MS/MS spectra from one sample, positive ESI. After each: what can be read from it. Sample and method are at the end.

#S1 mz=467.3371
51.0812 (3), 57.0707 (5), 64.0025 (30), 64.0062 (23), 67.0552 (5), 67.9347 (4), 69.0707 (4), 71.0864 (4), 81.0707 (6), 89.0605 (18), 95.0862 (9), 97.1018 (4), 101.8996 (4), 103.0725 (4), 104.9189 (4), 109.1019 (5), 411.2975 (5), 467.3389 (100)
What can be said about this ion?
Low-mass fragments fit 109.1019 C8H13+, 97.1018 C7H13+, 95.0862 C7H11+, 81.0707 C6H9+. No confident formula. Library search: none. Retention 421 s.

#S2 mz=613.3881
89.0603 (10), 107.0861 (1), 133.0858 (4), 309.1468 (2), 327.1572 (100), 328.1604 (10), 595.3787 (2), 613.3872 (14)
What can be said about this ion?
Low-mass fragments fit 89.0603 C4H9O2+. No confident formula. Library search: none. Retention 425 s.

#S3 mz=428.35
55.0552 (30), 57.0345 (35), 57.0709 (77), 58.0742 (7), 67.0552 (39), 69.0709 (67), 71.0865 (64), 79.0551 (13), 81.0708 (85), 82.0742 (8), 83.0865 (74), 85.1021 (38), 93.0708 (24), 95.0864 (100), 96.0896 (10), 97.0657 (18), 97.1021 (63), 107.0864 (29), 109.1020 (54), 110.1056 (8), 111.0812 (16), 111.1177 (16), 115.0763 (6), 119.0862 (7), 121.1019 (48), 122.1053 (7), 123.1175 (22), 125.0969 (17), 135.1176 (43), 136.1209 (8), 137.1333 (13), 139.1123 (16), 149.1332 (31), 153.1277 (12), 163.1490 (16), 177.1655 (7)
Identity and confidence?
Low-mass fragments fit 163.1490 C12H19+, 153.1277 C10H17O+, 149.1332 C11H17+, 139.1123 C9H15O+, 137.1333 C10H17+, 125.0969 C8H13O+, 123.1175 C9H15+, 119.0862 C9H11+, 111.0812 C7H11O+, 109.1020 C8H13+. No confident formula. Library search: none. Retention 422 s.

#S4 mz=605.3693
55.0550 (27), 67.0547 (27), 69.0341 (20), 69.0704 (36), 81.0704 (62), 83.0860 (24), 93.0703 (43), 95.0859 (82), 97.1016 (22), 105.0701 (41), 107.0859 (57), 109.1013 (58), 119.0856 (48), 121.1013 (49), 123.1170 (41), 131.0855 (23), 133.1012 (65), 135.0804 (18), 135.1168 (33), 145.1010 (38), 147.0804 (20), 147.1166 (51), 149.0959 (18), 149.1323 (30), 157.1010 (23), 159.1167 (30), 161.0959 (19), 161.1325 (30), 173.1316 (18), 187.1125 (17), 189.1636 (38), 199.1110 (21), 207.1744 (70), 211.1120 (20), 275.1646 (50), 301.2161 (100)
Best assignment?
Low-mass fragments fit 161.1325 C12H17+, 157.1010 C12H13+, 149.1323 C11H17+, 135.0804 C9H11O+, 131.0855 C10H11+, 123.1170 C9H15+, 119.0856 C9H11+, 109.1013 C8H13+, 107.0859 C8H11+, 105.0701 C8H9+, 97.1016 C7H13+, 95.0859 C7H11+, 93.0703 C7H9+, 83.0860 C6H11+, 81.0704 C6H9+, 69.0704 C5H9+, 69.0341 C4H5O+, 67.0547 C5H7+, 55.0550 C4H7+. No confident formula. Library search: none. Retention 429 s.

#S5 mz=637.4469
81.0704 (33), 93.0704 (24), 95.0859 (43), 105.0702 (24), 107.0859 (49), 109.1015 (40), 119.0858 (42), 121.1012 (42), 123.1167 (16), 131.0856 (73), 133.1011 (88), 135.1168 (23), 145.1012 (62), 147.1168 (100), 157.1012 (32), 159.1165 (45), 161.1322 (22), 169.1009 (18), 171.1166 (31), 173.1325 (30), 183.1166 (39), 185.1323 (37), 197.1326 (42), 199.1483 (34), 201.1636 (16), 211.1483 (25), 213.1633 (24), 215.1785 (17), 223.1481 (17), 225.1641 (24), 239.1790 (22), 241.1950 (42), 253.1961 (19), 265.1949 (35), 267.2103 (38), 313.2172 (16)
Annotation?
Low-mass fragments fit 173.1325 C13H17+, 171.1166 C13H15+, 169.1009 C13H13+, 161.1322 C12H17+, 157.1012 C12H13+, 131.0856 C10H11+, 123.1167 C9H15+, 119.0858 C9H11+, 109.1015 C8H13+, 107.0859 C8H11+, 105.0702 C8H9+, 95.0859 C7H11+, 93.0704 C7H9+, 81.0704 C6H9+. No confident formula. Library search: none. Retention 429 s.

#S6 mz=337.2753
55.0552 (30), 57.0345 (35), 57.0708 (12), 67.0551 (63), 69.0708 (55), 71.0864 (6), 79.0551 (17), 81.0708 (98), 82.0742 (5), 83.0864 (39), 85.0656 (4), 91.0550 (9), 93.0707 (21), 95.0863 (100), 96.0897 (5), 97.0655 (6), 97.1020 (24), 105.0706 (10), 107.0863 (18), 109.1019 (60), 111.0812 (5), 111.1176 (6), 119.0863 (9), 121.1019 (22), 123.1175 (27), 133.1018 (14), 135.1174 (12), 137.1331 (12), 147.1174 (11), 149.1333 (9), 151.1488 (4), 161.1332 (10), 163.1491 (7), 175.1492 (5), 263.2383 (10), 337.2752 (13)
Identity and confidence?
Low-mass fragments fit 161.1332 C12H17+, 149.1333 C11H17+, 137.1331 C10H17+, 123.1175 C9H15+, 119.0863 C9H11+, 111.1176 C8H15+, 109.1019 C8H13+, 107.0863 C8H11+, 105.0706 C8H9+, 97.1020 C7H13+, 97.0655 C6H9O+, 95.0863 C7H11+, 93.0707 C7H9+. No confident formula. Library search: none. Retention 421 s.

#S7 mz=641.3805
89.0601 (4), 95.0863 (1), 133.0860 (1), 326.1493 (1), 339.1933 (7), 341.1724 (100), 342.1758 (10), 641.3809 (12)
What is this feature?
No confident formula. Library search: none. Retention 420 s.

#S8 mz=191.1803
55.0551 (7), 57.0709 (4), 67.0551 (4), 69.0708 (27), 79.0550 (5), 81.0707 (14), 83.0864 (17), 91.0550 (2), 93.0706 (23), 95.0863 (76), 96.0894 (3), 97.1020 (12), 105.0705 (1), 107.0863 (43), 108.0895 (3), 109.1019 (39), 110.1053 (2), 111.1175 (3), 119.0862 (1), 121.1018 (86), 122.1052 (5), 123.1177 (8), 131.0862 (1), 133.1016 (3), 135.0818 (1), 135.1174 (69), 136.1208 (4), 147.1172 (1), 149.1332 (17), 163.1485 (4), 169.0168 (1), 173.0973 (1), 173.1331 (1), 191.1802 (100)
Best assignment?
Low-mass fragments fit 149.1332 C11H17+, 123.1177 C9H15+, 109.1019 C8H13+, 107.0863 C8H11+, 97.1020 C7H13+, 95.0863 C7H11+, 93.0706 C7H9+. No confident formula. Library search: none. Retention 423 s.

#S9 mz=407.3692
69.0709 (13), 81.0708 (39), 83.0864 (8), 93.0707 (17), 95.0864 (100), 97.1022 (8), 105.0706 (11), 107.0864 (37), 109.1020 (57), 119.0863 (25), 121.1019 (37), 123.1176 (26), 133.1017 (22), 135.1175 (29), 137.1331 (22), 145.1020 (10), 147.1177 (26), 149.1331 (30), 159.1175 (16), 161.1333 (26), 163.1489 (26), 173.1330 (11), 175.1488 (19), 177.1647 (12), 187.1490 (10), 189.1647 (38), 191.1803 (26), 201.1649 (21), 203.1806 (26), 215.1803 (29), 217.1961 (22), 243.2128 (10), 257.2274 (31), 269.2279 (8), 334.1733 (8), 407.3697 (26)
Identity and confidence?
Low-mass fragments fit 173.1330 C13H17+, 163.1489 C12H19+, 161.1333 C12H17+, 149.1331 C11H17+, 137.1331 C10H17+, 123.1176 C9H15+, 119.0863 C9H11+, 105.0706 C8H9+. No confident formula. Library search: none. Retention 421 s.

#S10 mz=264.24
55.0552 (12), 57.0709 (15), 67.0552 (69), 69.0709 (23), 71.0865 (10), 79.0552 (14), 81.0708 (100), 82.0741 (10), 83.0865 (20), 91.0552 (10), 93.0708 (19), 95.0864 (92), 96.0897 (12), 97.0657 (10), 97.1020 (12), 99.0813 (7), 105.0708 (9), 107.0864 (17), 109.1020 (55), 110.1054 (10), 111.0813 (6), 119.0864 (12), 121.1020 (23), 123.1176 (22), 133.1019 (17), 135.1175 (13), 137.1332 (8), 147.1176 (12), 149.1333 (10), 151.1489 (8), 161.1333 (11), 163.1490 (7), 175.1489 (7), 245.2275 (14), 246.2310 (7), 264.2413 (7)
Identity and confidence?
A weak lead: FA 18:2, C18H32O2, [M+H-H2O]+. What was isolated is the M+1 isotope of that ion. Retention 422 s.

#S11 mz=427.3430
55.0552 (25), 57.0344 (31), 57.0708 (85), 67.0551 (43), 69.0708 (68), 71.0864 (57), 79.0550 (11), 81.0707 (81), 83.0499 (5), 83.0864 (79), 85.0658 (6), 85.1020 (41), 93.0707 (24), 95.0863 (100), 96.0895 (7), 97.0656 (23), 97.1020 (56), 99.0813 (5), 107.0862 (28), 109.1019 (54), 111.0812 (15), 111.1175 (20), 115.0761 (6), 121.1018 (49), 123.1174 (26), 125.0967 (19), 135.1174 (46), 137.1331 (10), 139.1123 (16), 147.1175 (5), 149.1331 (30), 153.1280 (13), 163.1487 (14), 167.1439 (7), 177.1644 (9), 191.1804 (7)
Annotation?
Low-mass fragments fit 167.1439 C11H19O+, 163.1487 C12H19+, 153.1280 C10H17O+, 149.1331 C11H17+, 139.1123 C9H15O+, 137.1331 C10H17+, 125.0967 C8H13O+, 123.1174 C9H15+, 115.0761 C6H11O2+, 111.1175 C8H15+, 111.0812 C7H11O+, 109.1019 C8H13+, 107.0862 C8H11+, 97.1020 C7H13+, 97.0656 C6H9O+, 95.0863 C7H11+, 93.0707 C7H9+, 83.0499 C5H7O+, 79.0550 C6H7+. No confident formula. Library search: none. Retention 421 s.

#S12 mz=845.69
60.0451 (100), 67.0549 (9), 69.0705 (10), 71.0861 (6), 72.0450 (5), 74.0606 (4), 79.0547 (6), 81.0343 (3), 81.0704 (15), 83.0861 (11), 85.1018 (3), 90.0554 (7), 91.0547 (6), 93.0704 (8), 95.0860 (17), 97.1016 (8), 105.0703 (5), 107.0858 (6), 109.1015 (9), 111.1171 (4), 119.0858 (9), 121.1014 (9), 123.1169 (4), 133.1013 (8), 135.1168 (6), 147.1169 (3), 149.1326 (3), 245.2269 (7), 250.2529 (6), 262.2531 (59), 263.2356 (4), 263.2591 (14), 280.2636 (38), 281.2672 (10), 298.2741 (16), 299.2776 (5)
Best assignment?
A weak lead: HexCer 42:1;O4, C48H93NO10, [M+H]+. What was isolated is the M+1 isotope of that ion. Retention 427 s.

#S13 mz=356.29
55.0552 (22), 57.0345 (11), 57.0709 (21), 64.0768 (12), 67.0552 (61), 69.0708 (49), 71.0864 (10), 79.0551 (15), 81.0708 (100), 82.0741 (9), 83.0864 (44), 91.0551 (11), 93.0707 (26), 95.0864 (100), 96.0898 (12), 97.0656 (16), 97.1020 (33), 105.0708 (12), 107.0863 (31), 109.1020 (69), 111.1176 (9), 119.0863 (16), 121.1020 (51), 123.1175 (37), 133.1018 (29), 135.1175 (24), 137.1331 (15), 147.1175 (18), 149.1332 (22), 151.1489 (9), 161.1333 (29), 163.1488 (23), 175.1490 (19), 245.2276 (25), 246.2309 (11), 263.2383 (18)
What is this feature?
Low-mass fragments fit 163.1488 C12H19+, 151.1489 C11H19+, 149.1332 C11H17+, 137.1331 C10H17+, 123.1175 C9H15+, 119.0863 C9H11+, 111.1176 C8H15+, 109.1020 C8H13+, 107.0863 C8H11+. No confident formula. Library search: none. Retention 422 s.

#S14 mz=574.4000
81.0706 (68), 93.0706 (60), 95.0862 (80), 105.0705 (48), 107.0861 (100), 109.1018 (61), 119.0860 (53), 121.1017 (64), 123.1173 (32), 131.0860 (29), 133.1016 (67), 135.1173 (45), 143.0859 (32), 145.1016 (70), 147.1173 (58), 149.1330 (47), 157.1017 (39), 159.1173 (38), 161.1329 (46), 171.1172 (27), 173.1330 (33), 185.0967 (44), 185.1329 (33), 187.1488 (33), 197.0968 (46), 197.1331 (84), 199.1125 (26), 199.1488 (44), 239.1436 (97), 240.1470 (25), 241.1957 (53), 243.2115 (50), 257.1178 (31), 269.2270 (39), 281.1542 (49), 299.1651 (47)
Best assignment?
Low-mass fragments fit 173.1330 C13H17+, 171.1172 C13H15+, 161.1329 C12H17+, 157.1017 C12H13+, 149.1330 C11H17+, 143.0859 C11H11+, 131.0860 C10H11+, 123.1173 C9H15+, 119.0860 C9H11+, 109.1018 C8H13+, 107.0861 C8H11+, 105.0705 C8H9+, 95.0862 C7H11+, 93.0706 C7H9+, 81.0706 C6H9+. No confident formula. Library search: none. Retention 424 s.

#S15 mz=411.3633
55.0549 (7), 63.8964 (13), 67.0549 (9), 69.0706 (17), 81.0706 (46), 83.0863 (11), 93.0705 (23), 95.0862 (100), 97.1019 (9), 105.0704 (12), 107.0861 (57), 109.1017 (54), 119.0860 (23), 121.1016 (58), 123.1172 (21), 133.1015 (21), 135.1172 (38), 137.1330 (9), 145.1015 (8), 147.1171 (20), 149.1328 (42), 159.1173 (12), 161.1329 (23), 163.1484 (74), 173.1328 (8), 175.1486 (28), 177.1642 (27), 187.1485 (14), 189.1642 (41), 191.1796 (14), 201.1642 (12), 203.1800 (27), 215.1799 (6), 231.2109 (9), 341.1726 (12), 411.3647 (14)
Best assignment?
Low-mass fragments fit 173.1328 C13H17+, 163.1484 C12H19+, 161.1329 C12H17+, 149.1328 C11H17+, 137.1330 C10H17+, 123.1172 C9H15+, 119.0860 C9H11+, 109.1017 C8H13+, 107.0861 C8H11+, 105.0704 C8H9+, 97.1019 C7H13+, 95.0862 C7H11+, 93.0705 C7H9+, 83.0863 C6H11+, 81.0706 C6H9+, 69.0706 C5H9+, 67.0549 C5H7+, 55.0549 C4H7+. No confident formula. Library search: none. Retention 426 s.

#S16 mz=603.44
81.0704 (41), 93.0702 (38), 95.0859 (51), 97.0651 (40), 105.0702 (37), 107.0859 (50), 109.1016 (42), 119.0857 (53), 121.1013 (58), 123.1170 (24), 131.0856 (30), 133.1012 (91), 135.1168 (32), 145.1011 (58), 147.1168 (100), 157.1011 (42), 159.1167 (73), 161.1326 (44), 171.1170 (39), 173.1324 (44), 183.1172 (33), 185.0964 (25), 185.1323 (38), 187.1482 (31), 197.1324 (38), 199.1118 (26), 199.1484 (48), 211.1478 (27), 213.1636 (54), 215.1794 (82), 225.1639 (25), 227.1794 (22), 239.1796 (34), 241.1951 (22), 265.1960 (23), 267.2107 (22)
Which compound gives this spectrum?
Low-mass fragments fit 173.1324 C13H17+, 171.1170 C13H15+, 161.1326 C12H17+, 157.1011 C12H13+, 131.0856 C10H11+, 123.1170 C9H15+, 119.0857 C9H11+, 109.1016 C8H13+, 107.0859 C8H11+, 105.0702 C8H9+, 97.0651 C6H9O+, 95.0859 C7H11+, 93.0702 C7H9+, 81.0704 C6H9+. No confident formula. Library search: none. Retention 420 s.

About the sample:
Sample origin: Euphorbiaceae
Mass spectrometer: Q-Exactive Plus
Preparation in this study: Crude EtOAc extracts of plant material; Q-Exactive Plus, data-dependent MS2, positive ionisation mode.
Setting: New Caledonia
Material: plant crude extract
Method: Q-Exactive Plus, ddMS2, positive mode
Extract: ethyl acetate
Dataset: New Caledonian Euphorbiaceae part1
Repository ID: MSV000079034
